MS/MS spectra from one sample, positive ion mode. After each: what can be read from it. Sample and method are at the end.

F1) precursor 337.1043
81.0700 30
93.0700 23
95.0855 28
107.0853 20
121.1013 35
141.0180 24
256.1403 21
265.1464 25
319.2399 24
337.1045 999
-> Likely formula C18H18O5 ([M+Na]+, ion C18H18NaO5+). This scan alone may not settle the call. Confidence 0.74. Retention 300 s.
Peak assignments: 81.0700: C6H9+; 93.0700: C7H9+; 95.0855: C7H11+; 107.0853: C8H11+; 121.1013: C9H13+; 141.0180: C6H5O4+; 337.1045: C18H18NaO5+ (precursor)

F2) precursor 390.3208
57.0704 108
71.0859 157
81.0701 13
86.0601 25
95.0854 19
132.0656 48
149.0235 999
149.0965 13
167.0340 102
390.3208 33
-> Likely formula C21H40O5 ([M+NH4]+, ion C21H44NO5+). Retention 301 s.

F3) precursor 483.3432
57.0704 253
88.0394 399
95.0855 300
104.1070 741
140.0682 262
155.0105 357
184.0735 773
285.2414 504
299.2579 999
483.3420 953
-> Small ions: 104.1070 C5H14NO+, 95.0855 C7H11+, 88.0394 C3H6NO2+, 57.0704 C4H9+. Often a marker: 104.1070 (choline); isomers are possible. No confident formula. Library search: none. Retention 301 s.

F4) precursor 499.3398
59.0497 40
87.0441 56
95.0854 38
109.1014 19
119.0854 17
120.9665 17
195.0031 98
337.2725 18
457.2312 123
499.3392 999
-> Likely formula C29H48O5 ([M+Na]+, ion C29H48NaO5+). Confidence 0.72. Retention 303 s.
Peak assignments: 59.0497: C3H7O+; 87.0441: C4H7O2+; 95.0854: C7H11+; 109.1014: C8H13+; 119.0854: C9H11+; 499.3392: C29H48NaO5+ (precursor)

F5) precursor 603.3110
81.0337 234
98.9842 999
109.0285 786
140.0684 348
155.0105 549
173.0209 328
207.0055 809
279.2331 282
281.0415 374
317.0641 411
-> Ion formula probably C26H52O13P+. Confidence 0.54. Retention 304 s.
Peak assignments: 81.0337: C5H5O+; 98.9842: H4O4P+; 109.0285: C6H5O2+; 155.0105: C3H8O5P+; 173.0209: C3H10O6P+; 207.0055: C6H8O6P+; 279.2331: C18H31O2+; 281.0415: C9H14O8P+

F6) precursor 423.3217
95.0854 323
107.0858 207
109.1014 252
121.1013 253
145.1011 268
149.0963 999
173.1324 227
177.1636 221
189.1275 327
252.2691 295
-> Ion formula probably C24H43N2O4+. This scan alone may not settle the call. Confidence 0.85. Retention 304 s.
Peak assignments: 95.0854: C7H11+; 107.0858: C8H11+; 109.1014: C8H13+; 121.1013: C9H13+; 145.1011: C11H13+; 149.0963: C10H13O+; 173.1324: C13H17+; 177.1636: C13H21+; 189.1275: C13H17O+; 252.2691: C17H34N+

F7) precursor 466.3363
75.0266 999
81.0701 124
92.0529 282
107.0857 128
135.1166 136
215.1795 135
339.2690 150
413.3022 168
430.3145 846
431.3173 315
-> Likely formula C27H47NO3S ([M+H]+, ion C27H48NO3S+). Class: Steroids and steroid derivatives. Confidence 0.84. Retention 304 s.
Peak assignments: 75.0266: C3H7S+; 81.0701: C6H9+; 92.0529: C3H10NS+; 107.0857: C8H11+; 135.1166: C10H15+; 215.1795: C16H23+; 339.2690: C24H35O+; 430.3145: C27H44NOS+ (2 H2O lost)
Candidates for C27H47NO3S [M+H]+, with the chance of each: CSCCNC(=O)CCC(C)C1CCC2C3CCC4CC(O)CCC4(C)C3CC(O)C12C: 16%; CSCCNC(=O)CCC(C)C1CCC2C3C(O)CC4CC(O)CCC4(C)C3CCC12C: 11%; CSCCNC(=O)CCC(C)C1CCC2C3CC(O)C4CC(O)CCC4(C)C3CCC12C (in silico): 3%; something else: 70%

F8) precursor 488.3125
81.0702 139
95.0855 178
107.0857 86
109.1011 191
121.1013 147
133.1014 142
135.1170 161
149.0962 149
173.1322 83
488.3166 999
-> Small ions: 173.1322 C13H17+, 135.1170 C10H15+, 133.1014 C10H13+, 121.1013 C9H13+, 109.1011 C8H13+, 107.0857 C8H11+, 95.0855 C7H11+, 81.0702 C6H9+. Formula candidates: C25H47NO6P+ 0.46. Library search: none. Retention 304 s.

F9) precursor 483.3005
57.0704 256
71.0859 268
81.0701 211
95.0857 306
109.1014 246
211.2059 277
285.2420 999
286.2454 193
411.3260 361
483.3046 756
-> Small ions: 109.1014 C8H13+, 95.0857 C7H11+, 81.0701 C6H9+, 71.0859 C5H11+, 57.0704 C4H9+. No confident formula. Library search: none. Retention 305 s.

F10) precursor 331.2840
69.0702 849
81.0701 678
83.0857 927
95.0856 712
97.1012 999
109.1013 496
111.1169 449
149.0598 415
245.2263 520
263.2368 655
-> [M+H]+ of C19H38O4; a weak lead is methyl 10,18-dihydroxyoctadecanoate, COC(=O)CCCCCCCCC(O)CCCCCCCCO or something close to it. Class: Fatty Acyls. Confidence 0.51. Retention 305 s.
Peak assignments: 69.0702: C5H9+; 81.0701: C6H9+; 83.0857: C6H11+; 95.0856: C7H11+; 97.1012: C7H13+; 109.1013: C8H13+; 111.1169: C8H15+; 245.2263: C18H29+ (CH10O4 lost); 263.2368: C18H31O+ (CH8O3 lost)
Candidates for C19H38O4 [M+H]+, with the chance of each: methyl 9,18-dihydroxyoctadecanoate, COC(=O)CCCCCCCC(O)CCCCCCCCCO: 18%; methyl 10,18-dihydroxyoctadecanoate, COC(=O)CCCCCCCCC(O)CCCCCCCCO: 16%; methyl 9,10-dihydroxyoctadecanoate, CCCCCCCCC(O)C(O)CCCCCCCC(=O)OC: 4%; something else: 62%

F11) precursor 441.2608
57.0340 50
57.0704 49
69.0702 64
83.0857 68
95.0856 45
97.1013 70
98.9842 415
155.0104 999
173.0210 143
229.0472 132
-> A weak lead: LPG O-14:1, C20H41O8P, [M+H]+. Confidence 0.63. Retention 306 s.
Peak assignments: 57.0340: C3H5O+; 57.0704: C4H9+; 69.0702: C5H9+; 83.0857: C6H11+; 95.0856: C7H11+; 97.1013: C7H13+; 98.9842: H4O4P+; 155.0104: C3H8O5P+; 173.0210: C3H10O6P+; 229.0472: C6H14O7P+

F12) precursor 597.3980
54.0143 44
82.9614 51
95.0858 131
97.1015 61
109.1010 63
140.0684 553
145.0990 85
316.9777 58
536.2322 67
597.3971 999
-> Small ions: 109.1010 C8H13+, 97.1015 C7H13+, 95.0858 C7H11+. No confident formula. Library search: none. Retention 307 s.

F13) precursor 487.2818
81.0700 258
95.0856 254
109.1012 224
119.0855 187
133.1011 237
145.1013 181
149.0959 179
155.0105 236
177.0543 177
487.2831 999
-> Formula candidates: C25H44O7P+ 0.59. The first would be C25H43O7P as [M+H]+. Assuming C25H44O7P+: assigned ions: 177.0543 C10H9O3+, 155.0105 C3H8O5P+, 149.0959 C10H13O+, 145.1013 C11H13+, 133.1011 C10H13+, 119.0855 C9H11+, 109.1012 C8H13+, 95.0856 C7H11+, 81.0700 C6H9+. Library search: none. Retention 307 s.

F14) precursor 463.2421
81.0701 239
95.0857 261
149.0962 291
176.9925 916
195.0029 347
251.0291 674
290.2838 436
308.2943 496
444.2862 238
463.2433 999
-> Probably LPG O-14:1, C20H41O8P, as [M+Na]+. Confidence 0.77. Retention 307 s.
Peak assignments: 81.0701: C6H9+; 95.0857: C7H11+; 149.0962: C10H13O+; 176.9925: C3H7NaO5P+; 195.0029: C3H9NaO6P+; 251.0291: C6H13NaO7P+; 463.2433: C20H41NaO8P+ (precursor)

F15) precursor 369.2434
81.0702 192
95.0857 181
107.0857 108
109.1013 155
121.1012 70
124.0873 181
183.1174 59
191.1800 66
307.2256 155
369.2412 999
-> Ion formula probably C24H33O3+. Confidence 0.74. Retention 307 s.
Peak assignments: 81.0702: C6H9+; 95.0857: C7H11+; 107.0857: C8H11+; 109.1013: C8H13+; 121.1012: C9H13+; 183.1174: C14H15+; 191.1800: C14H23+; 369.2412: C24H33O3+ (precursor)

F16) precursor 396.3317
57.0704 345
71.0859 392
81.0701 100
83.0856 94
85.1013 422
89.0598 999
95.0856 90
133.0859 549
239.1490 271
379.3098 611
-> [M+NH4]+ of C20H42O6; a weak lead is 2-[2-[2-[2-(2-decoxyethoxy)ethoxy]ethoxy]ethoxy]ethanol, CCCCCCCCCCOCCOCCOCCOCCOCCO or something close to it. Class: Organooxygen compounds. Confidence 0.52. Retention 307 s.
Peak assignments: 57.0704: C4H9+; 71.0859: C5H11+; 81.0701: C6H9+; 83.0856: C6H11+; 85.1013: C6H13+; 89.0598: C4H9O2+; 95.0856: C7H11+; 133.0859: C6H13O3+; 239.1490: C10H23O6+
Candidates for C20H42O6 [M+NH4]+, with the chance of each: 2-[2-[2-[2-(2-decoxyethoxy)ethoxy]ethoxy]ethoxy]ethanol, CCCCCCCCCCOCCOCCOCCOCCOCCO: 47%; CCCCC(C)CCCCOCCOCCOCCOCCOCCO: 6%; CCCCCCC(C)CCOCCOCCOCCOCCOCCO: 5%; CC(C)CCCCCCCOCCOCCOCCOCCOCCO: 4%; CCCCCC(C)CCCOCCOCCOCCOCCOCCO: 4%; something else: 34%

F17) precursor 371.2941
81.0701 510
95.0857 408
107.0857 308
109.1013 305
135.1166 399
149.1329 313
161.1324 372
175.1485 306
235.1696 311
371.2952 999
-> [M+H-2H2O]+ of C25H42O4; probably Methyl Deoxycholate, COC(=O)CCC(C)C1CCC2C3CCC4CC(O)CCC4(C)C3CC(O)C12C or a near isomer. Class: Steroids and steroid derivatives. Confidence 0.82. Retention 308 s.
Peak assignments: 81.0701: C6H9+; 95.0857: C7H11+; 107.0857: C8H11+; 109.1013: C8H13+; 135.1166: C10H15+; 149.1329: C11H17+; 161.1324: C12H17+; 175.1485: C13H19+; 235.1696: C15H23O2+; 371.2952: C25H39O2+ (precursor)
Candidates, with the chance of each: Methyl Deoxycholate, COC(=O)CCC(C)C1CCC2C3CCC4CC(O)CCC4(C)C3CC(O)C12C as [M+H-2H2O]+: 47%; COC(=O)CCC(C)C1CCC2C3C(O)CC4CC(O)CCC4(C)C3CCC12C as [M+H-2H2O]+: 6%; COC(=O)CCC(C)C1CCC2C3CCC4C=CCCC4(C)C3CC(O)C12C as [M+H-H2O]+: 5%; COC(=O)CCC(C)C1CCC2C3CCC4CC(O)CCC4(C)C3C(O)CC12C as [M+H-2H2O]+: 5%; CC(CCC(=O)O)C1(C)CCC2C3C(O)CC4CC(O)CCC4(C)C3CCC21C as [M+H-2H2O]+: 3%; something else: 34%

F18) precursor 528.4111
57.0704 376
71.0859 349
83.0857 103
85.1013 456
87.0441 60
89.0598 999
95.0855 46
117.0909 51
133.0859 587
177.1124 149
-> [M+NH4]+ of C26H54O9; a weak lead is CCCCCCCCCCOCCOCCOCCOCCOCCOCCOCCOCCO or something close to it. Class: Organooxygen compounds. Confidence 0.53. Retention 308 s.
Peak assignments: 57.0704: C4H9+; 71.0859: C5H11+; 83.0857: C6H11+; 85.1013: C6H13+; 87.0441: C4H7O2+; 89.0598: C4H9O2+; 95.0855: C7H11+; 117.0909: C6H13O2+; 133.0859: C6H13O3+; 177.1124: C8H17O4+
Candidates for C26H54O9 [M+NH4]+, with the chance of each: CCCCCCCCCCOCCOCCOCCOCCOCCOCCOCCOCCO: 47%; something else: 53%

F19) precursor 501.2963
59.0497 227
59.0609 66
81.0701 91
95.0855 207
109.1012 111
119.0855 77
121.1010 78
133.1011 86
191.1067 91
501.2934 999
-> Small ions: 133.1011 C10H13+, 121.1010 C9H13+, 119.0855 C9H11+, 109.1012 C8H13+, 95.0855 C7H11+, 81.0701 C6H9+, 59.0609 C2H7N2+, 59.0497 C3H7O+. Formula candidates: C28H41N2O6+ 0.32. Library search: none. Retention 308 s.

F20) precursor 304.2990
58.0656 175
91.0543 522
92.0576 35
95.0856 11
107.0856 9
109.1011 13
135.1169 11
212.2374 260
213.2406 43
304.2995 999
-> [M]+ of C21H38N; probably Benzododecinium, CCCCCCCCCCCC[N+](C)(C)Cc1ccccc1 or a near isomer. Class: Benzene and substituted derivatives. Confidence 0.82. Retention 309 s.
Peak assignments: 58.0656: C3H8N+; 91.0543: C7H7+; 212.2374: C14H30N+ (C7H8 lost); 304.2995: C21H38N+ (precursor)
Candidates for C21H38N [M]+, with the chance of each: Benzododecinium, CCCCCCCCCCCC[N+](C)(C)Cc1ccccc1: 82%; something else: 18%

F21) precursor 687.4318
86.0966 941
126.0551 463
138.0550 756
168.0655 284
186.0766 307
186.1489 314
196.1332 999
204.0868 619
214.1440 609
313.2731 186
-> Small ions: 86.0966 C5H12N+. Often a marker: 86.0966 (leucine or isoleucine immonium); isomers are possible. No confident formula. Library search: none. Retention 309 s.

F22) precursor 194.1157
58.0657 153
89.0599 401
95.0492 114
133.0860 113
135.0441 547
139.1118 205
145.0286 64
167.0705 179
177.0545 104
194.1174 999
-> Small ions: 89.0599 C4H9O2+, 58.0657 C3H8N+. Often a marker: 89.0599 (polyethylene glycol unit); isomers are possible. No confident formula. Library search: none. Retention 309 s.

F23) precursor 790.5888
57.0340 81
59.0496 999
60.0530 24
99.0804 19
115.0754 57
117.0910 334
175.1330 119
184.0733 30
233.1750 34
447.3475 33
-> Likely CC(O)COC(C)COC(C)COC(C)COC(C)COC(C)COC(C)COC(C)COC(C)COC(C)COC(C)COC(C)COC(C)CO (C39H80O14, [M+NH4]+). Class: Organooxygen compounds. Confidence 0.77. Retention 310 s.
Peak assignments: 57.0340: C3H5O+; 59.0496: C3H7O+; 115.0754: C6H11O2+; 117.0910: C6H13O2+; 175.1330: C9H19O3+
Candidates for C39H80O14 [M+NH4]+, with the chance of each: CC(O)COC(C)COC(C)COC(C)COC(C)COC(C)COC(C)COC(C)COC(C)COC(C)COC(C)COC(C)COC(C)CO: 77%; something else: 23%

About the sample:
Source: Mus musculus
Instrument: Q Exactive
Strain: C57BL/6N
Method: C18 UHPLC, Q Exactive, positive mode
Material: feces
Project: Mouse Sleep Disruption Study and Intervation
